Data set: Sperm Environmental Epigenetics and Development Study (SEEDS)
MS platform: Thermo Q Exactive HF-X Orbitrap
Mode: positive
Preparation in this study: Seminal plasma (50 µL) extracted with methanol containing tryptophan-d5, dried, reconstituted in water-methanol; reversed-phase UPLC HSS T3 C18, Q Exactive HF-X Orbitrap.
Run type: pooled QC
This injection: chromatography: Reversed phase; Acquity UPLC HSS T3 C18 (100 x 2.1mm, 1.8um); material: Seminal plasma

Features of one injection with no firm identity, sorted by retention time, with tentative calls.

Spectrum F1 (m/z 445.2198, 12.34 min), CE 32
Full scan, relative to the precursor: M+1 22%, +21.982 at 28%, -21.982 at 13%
strong (>30%): 427.209 [C23H32NaO6+]
medium (5-30%): 339.192 445.221 [C23H34NaO7+ precursor] 300.133 [C16H21NaO4+•] 383.216
weak (<5%): 409.198 351.181 192.872 399.209 413.168 412.957 250.912 212.943
Result: Tentative composition C23H34NaO7+. (p = 0.65)

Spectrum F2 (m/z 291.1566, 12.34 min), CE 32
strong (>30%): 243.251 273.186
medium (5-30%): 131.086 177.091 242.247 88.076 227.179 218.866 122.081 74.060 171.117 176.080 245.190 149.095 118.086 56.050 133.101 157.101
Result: Tentative composition C15H24NaO4+. A better scan would help confirm this. The spectrum may be mixed.

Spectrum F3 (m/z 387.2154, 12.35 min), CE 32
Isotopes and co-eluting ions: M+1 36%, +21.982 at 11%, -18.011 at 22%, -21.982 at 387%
strong (>30%): 387.215 [C21H32NaO5+ precursor] 355.189 [C20H28NaO4+]
medium (5-30%): 369.206 351.193 341.211 323.203 215.143 [C15H19O+] 303.160 [C18H23O4+] 281.188 [C18H26NaO+] 285.149 [C18H21O3+] 299.201 [C20H27O2+]
weak (<5%): 373.172 169.103 105.070 [C8H9+] 81.070 [C6H9+] 207.118 [C16H15+] 95.086 [C7H11+] 197.095 [C14H13O+]
Result: C21H32NaO5+; most likely C21H32O5 as [M+Na]+. No structure assigned. A better scan would help confirm this. (p = 0.79).
Chance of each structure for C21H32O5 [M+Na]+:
- 0.10 Hericenol D, COCc1c(CO)cc(OC)c(CC=C(C)CC=CC(C)(C)OC)c1O
- 0.05 COC(C)(C)C(O)CCC(C)C1CCC(C)c2c(O)cc(C(=O)O)cc21
- 0.03 COCc1c(CO)cc(OC)c(CC=C(C)CC(C=C(C)C)OC)c1O
- 0.82 other

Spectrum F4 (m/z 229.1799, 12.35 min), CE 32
strong (>30%): 95.086 [C7H11+] 161.132 [C12H17+] 81.070 [C6H9+] 109.102 [C8H13+] 196.955 182.942
medium (5-30%): 159.118 179.145 133.102 [C10H13+] 145.101 [C11H13+] 105.070 [C8H9+] 67.054 [C5H7+] 214.968 131.086 [C10H11+] 168.925 83.086 [C6H11+] 186.930 84.960
Result: Tentative composition C13H25O3+. (p = 0.70) The spectrum may be mixed.

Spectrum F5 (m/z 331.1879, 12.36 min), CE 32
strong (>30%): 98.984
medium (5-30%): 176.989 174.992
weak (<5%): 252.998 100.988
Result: Tentative composition C18H28NaO4+. (p = 0.78) The spectrum may be mixed.

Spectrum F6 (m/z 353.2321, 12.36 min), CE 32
strong (>30%): 317.210 [C20H29O3+] 274.979 353.230 [C20H33O5+ precursor] 275.201 [C18H27O2+] 276.975 335.221 [C20H31O4+] 299.202 289.219 139.016
medium (5-30%): 95.085 [C7H11+] 119.085 [C9H11+] 179.106 [C11H15O2+] 191.108 [C12H15O2+] 93.070 [C7H9+] 271.203 81.069 [C6H9+] 147.117 [C11H15+] 121.101 [C9H13+]
Result: C20H33O5+; most likely C20H32O5 as [M+H]+. No structure assigned. (p = 0.82) The spectrum may be mixed.

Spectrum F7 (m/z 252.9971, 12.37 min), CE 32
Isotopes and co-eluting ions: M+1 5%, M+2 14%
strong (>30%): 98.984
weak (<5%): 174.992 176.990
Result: C6H14Cl2O4P+; most likely C6H13Cl2O4P as [M+H]+. No structure assigned. What was isolated is the M+2 isotope of that ion. (p = 0.89)

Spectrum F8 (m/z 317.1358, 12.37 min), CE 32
strong (>30%): 317.135 [C16H22NaO5+ precursor] 299.201 289.216 271.206
medium (5-30%): 201.128 [C14H17O+] 119.086 [C9H11+] 105.070 [C8H9+] 95.086 [C7H11+] 281.190 145.101 [C11H13+] 131.086 [C10H11+] 133.101 [C10H13+] 159.118 [C12H15+] 173.133 [C13H17+] 161.133 [C12H17+] 147.117 [C11H15+] 275.204 81.070 [C6H9+]
Result: C16H22NaO5+; most likely C16H22O5 as [M+Na]+. No structure assigned. (p = 0.81) The spectrum may be mixed.

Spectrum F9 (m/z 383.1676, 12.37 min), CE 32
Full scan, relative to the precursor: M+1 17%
strong (>30%): 121.063 [C6H10NaO+] 123.042 [C5H8NaO2+] 137.058 [C6H10NaO2+] 135.079 [C7H12NaO+] 350.987 381.205
medium (5-30%): 253.104 [C11H18NaO5+] 196.072 347.196 179.070 [C10H11O3+] 109.101 [C8H13+] 81.071 [C6H9+] 164.081 351.157 107.086 [C8H11+] 95.086 [C7H11+] 67.055 [C5H7+] 163.072
Result: Tentative composition C17H28NaO8+. (p = 0.51)

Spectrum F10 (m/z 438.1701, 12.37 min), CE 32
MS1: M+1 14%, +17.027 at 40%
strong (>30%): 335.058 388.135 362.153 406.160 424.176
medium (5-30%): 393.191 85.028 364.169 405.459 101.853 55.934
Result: Mass differences fit C2H2O3 to 364.169. Tentative formulas, best first: C28H24NO4+, score 0.64. If C28H24NO4+: assigned ions: 388.135 C27H18NO2+, 364.169 C26H22NO+, 362.153 C26H20NO+, 85.028 C4H5O2+. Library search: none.

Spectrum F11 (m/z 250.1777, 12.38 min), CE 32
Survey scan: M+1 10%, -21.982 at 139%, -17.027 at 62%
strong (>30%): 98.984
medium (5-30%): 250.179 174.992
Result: The ion is C13H25NNaO2+. Another ion of the same compound would help confirm this.

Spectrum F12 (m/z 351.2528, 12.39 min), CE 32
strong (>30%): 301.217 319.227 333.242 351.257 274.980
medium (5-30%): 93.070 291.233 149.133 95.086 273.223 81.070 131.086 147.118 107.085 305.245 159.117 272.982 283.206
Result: Mass differences fit H2O to 333.242, CH4O to 319.227. Tentative formulas, best first: C21H35O4+, score 0.97. If C21H35O4+: fragments: 333.242 C21H33O3+, 319.227 C20H31O3+, 301.217 C20H29O2+, 291.233 C19H31O2+, 283.206 C20H27O+, 159.117 C12H15+, 149.133 C11H17+, 147.118 C11H15+, 131.086 C10H11+, 107.085 C8H11+, 95.086 C7H11+, 93.070 C7H9+, 81.070 C6H9+. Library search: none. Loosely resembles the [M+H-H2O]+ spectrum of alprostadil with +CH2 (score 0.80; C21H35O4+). The spectrum may be mixed.

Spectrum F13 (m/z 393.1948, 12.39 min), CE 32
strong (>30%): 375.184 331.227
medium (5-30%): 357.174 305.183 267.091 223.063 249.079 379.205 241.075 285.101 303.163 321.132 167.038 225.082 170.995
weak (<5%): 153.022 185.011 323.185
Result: Mass differences fit H2O to 375.184. No confident formula. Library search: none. The spectrum may be mixed.

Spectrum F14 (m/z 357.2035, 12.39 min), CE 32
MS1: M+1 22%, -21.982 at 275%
strong (>30%): 357.202 [C20H30NaO4+ precursor]
medium (5-30%): 305.179 81.070 [C6H9+] 67.055 [C5H7+] 95.086 [C7H11+] 306.182 [C18H26O4+•] 265.218
weak (<5%): 302.222 323.189 93.070 [C7H9+] 109.102 [C8H13+] 324.192 301.216 266.219 320.233 135.117 [C10H15+] 105.071 [C8H9+] 123.117 [C9H15+]
Result: Tentative composition C20H30NaO4+. (p = 0.59)

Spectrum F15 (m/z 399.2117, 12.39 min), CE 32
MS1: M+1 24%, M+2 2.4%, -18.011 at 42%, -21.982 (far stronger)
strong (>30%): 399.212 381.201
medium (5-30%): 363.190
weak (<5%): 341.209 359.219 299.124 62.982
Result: Mass differences fit H2O to 381.201, 2 H2O to 363.190. No confident formula. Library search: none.

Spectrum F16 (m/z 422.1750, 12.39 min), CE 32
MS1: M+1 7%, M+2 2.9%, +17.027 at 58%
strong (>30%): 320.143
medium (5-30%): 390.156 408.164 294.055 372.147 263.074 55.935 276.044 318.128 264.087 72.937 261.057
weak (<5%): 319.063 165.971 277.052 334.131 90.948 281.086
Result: Probably not a sample metabolite as such: iron adduct ion, FeC16H35N4O3Cl+. (p = 0.69)

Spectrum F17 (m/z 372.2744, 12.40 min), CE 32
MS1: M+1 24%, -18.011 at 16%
strong (>30%): 301.216 [C20H29O2+] 319.227 [C20H31O3+] 265.216 [C17H29O2+]
medium (5-30%): 337.237 [C20H33O4+] 289.216 [C19H29O2+] 81.070 [C6H9+] 95.086 [C7H11+] 67.054 [C5H7+] 283.206 [C20H27O+] 275.200 [C18H27O2+] 177.127 [C12H17O+] 203.144 [C14H19O+] 291.231 273.222 [C19H29O+] 93.070 [C7H9+] 109.101 [C8H13+] 173.134 159.118 [C12H15+]
Result: C20H38NO5+; most likely C20H34O5 as [M+NH4]+. No structure assigned. Likely class: Fatty Acyls. (p = 1.00).
Chance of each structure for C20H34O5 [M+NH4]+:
- 0.30 alprostadil, CCCCCC(O)C=CC1C(O)CC(=O)C1CCCCCCC(=O)O
- 0.06 CCCCCC1C(=O)CC(O)C1C=CC(O)CCCCCCC(=O)O
- 0.05 Prostaglandin H1, CCCCCC(O)C=CC1C2CC(OO2)C1CCCCCCC(=O)O
- 0.05 CCCCCC(O)C=CC1CC(O)C(=O)C1CCCCCCC(=O)O
- 0.54 other

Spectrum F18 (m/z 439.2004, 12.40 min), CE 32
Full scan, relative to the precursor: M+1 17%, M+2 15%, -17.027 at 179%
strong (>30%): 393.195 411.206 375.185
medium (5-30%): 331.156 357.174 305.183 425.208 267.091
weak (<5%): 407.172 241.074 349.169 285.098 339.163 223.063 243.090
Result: Mass differences fit CO to 411.206, CH2O2 to 393.195, CH2O2 + H2O to 375.185. No confident formula. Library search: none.

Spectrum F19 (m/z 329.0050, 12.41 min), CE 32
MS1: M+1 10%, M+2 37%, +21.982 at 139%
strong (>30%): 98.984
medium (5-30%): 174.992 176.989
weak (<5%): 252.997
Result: Tentative composition C9H19Cl3O4P+. What was isolated is the M+2 isotope of that ion. (p = 0.78)

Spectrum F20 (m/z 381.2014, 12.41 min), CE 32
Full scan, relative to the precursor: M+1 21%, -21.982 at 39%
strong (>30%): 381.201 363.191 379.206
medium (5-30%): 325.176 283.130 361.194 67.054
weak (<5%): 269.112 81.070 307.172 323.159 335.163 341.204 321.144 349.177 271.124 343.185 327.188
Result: Mass differences fit H2O to 363.191. Small ions: 81.070 C6H9+, 67.054 C5H7+. No confident formula. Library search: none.

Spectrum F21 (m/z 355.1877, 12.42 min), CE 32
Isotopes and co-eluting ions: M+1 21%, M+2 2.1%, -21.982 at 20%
strong (>30%): 355.188 [C20H28NaO4+ precursor]
weak (<5%): 286.118 [C15H19NaO4+•] 337.176 [C20H26NaO3+] 159.042 [C8H8NaO2+] 150.066 132.081
Result: [M+Na]+ of C20H28O4; best candidate, uncertain: PGB3 (LMFA03010141), CCC=CCC(O)C=CC1=C(CC=CCCCC(=O)O)C(=O)CC1. (p = 0.58).
Chance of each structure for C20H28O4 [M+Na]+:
- 0.58 PGB3 (LMFA03010141), CCC=CCC(O)C=CC1=C(CC=CCCCC(=O)O)C(=O)CC1
- 0.27 Prostaglandin J3, CCC=CCC(O)C=CC1C(=O)C=CC1CC=CCCCC(=O)O
- 0.15 other

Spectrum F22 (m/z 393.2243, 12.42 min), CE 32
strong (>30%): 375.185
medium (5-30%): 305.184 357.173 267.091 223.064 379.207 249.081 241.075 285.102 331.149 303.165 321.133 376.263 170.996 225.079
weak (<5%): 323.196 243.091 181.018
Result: Tentative composition C20H34NaO6+. A better scan would help confirm this. Much of the strong signal is not assigned to this ion. The spectrum may be mixed.

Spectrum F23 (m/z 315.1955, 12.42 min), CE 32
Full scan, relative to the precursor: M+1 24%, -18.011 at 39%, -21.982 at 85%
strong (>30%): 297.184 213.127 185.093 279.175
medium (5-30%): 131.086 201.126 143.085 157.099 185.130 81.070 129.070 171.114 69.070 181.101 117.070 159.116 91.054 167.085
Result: Mass differences fit H2O to 297.184, 2 H2O to 279.175. Small ions: 143.085 C11H11+, 131.086 C10H11+, 129.070 C10H9+, 117.070 C9H9+, 91.054 C7H7+, 81.070 C6H9+, 69.070 C5H9+. Often a marker: 91.054 (benzyl or tropylium); isomers are possible. No confident formula. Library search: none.

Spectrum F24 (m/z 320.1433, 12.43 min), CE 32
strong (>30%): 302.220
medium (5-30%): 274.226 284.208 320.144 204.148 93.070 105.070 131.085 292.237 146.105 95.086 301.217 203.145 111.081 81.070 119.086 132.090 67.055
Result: Small ions: 131.085 C10H11+, 119.086 C9H11+, 111.081 C7H11O+, 105.070 C8H9+, 95.086 C7H11+, 93.070 C7H9+, 81.070 C6H9+, 67.055 C5H7+. No confident formula. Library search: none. The spectrum may be mixed.

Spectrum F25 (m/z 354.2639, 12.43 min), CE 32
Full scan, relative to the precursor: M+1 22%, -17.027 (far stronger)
strong (>30%): 301.217 [C20H29O2+] 265.217 [C17H29O2+] 319.228 [C20H31O3+] 286.117 81.069 [C6H9+] 95.085 [C7H11+] 289.215 67.054 [C5H7+]
medium (5-30%): 291.230 121.102 [C9H13+] 273.222 [C19H29O+] 275.202 93.070 [C7H9+] 159.041 283.210 203.144 276.973 109.101 [C8H13+]
Result: [M+NH4]+ of C20H32O4; best candidate, uncertain: Prostaglandin A1, CCCCCC(O)C=CC1C=CC(=O)C1CCCCCCC(=O)O. (p = 0.58).
Chance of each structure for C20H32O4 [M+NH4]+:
- 0.58 Prostaglandin A1, CCCCCC(O)C=CC1C=CC(=O)C1CCCCCCC(=O)O
- 0.23 Bicyclo Prostaglandin E1, CCCCC1C(=O)CCC2C(CCCCCCC(=O)O)C(=O)CC12
- 0.06 CCCCCCC#CC1C(O)CC(=O)C1CCCCCCC(=O)O
- 0.04 CCCCCC1=CCC2C(CC(=O)C2CCCCCCC(=O)O)O1
- 0.09 other
